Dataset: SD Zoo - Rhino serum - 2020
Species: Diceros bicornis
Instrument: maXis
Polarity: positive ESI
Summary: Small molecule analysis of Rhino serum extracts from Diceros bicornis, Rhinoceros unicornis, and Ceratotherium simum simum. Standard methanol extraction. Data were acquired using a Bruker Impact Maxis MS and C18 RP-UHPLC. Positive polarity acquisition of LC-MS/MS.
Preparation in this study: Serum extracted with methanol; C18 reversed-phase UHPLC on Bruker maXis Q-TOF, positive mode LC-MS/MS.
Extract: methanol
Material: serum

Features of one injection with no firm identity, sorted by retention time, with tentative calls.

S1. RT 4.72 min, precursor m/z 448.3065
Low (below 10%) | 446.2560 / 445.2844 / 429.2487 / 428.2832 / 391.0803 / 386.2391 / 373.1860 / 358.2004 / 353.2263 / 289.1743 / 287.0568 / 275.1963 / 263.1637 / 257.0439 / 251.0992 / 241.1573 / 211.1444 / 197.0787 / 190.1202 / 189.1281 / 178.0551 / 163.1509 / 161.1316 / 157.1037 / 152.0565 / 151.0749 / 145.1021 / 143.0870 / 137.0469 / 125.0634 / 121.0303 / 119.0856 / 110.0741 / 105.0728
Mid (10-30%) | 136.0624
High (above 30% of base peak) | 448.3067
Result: Best ion formula, uncertain: C26H42NO5+.

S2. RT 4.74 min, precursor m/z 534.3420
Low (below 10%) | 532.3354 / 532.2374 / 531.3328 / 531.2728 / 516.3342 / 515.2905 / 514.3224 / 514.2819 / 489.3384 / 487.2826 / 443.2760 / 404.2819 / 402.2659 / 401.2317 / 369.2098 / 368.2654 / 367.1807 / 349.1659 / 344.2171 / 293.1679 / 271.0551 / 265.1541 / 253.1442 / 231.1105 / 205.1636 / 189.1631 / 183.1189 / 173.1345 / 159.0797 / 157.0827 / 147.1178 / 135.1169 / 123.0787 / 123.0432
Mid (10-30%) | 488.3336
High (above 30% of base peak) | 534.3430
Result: Mass differences fit H2O to 516.3342. Fragments with one fitting formula: 147.1178 C11H15+, 135.1169 C10H15+. No confident formula. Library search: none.

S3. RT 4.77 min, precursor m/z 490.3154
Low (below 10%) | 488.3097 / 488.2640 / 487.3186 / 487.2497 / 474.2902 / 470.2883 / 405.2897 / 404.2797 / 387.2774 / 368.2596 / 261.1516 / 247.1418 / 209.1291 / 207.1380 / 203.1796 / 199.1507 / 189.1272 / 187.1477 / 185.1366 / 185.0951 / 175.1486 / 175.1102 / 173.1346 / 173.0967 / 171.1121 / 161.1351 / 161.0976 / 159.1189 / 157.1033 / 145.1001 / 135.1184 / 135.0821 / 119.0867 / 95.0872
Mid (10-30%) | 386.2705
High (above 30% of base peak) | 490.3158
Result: Fragments with one fitting formula: 135.1184 C10H15+, 119.0867 C9H11+. No confident formula. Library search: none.

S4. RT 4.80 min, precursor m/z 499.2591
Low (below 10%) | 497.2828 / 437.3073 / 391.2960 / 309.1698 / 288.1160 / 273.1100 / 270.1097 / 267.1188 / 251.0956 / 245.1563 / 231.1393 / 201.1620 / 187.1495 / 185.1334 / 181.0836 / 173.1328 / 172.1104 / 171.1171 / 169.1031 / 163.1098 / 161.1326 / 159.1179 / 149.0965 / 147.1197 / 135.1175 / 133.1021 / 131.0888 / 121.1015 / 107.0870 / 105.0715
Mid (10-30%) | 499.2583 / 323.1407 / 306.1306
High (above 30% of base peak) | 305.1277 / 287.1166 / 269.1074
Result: Fragments with one fitting formula: 173.1328 C13H17+, 171.1171 C13H15+, 159.1179 C12H15+. No confident formula. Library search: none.

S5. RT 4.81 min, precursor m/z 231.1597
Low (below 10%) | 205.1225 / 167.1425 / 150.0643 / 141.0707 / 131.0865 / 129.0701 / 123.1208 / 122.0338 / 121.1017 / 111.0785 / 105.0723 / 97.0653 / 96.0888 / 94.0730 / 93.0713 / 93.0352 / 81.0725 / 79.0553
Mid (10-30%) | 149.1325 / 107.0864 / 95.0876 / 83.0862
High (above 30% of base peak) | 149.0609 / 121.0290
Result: The ion is C12H23O4+. This scan alone may not settle the call.

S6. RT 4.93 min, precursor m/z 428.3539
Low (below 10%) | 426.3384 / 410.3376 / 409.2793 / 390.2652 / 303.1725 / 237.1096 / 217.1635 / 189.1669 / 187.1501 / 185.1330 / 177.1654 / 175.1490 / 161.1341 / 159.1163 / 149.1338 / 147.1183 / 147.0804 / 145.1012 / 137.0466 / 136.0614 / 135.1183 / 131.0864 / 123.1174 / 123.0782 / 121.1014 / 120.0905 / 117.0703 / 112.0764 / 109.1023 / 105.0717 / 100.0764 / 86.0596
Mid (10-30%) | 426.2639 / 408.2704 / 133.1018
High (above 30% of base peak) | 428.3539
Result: Fragments with one fitting formula: 161.1341 C12H17+, 149.1338 C11H17+, 147.1183 C11H15+, 137.0466 C5H5N4O+, 135.1183 C10H15+, 133.1018 C10H13+, 131.0864 C10H11+, 123.1174 C9H15+, 121.1014 C9H13+, 117.0703 C9H9+, 112.0764 C6H10NO+, 109.1023 C8H13+, 100.0764 C5H10NO+. No confident formula. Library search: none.

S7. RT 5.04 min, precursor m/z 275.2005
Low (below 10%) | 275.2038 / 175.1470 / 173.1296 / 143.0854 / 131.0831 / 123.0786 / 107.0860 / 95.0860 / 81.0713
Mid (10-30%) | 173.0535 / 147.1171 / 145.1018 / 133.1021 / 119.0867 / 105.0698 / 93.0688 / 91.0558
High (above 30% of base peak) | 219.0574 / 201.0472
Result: Best ion formula, uncertain: C18H27O2+. This ion alone may not settle the call. Some main peaks are unassigned, so the spectrum may be mixed.

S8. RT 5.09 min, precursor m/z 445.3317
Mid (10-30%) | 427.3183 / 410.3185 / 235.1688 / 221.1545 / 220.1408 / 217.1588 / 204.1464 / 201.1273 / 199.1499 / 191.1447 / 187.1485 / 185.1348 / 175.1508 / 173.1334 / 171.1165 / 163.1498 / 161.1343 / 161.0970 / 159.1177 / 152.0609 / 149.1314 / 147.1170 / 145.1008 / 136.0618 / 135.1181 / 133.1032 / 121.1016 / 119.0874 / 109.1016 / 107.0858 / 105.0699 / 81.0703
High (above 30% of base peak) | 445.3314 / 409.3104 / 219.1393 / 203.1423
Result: Best ion formula, uncertain: C28H45O4+. This scan alone may not settle the call.
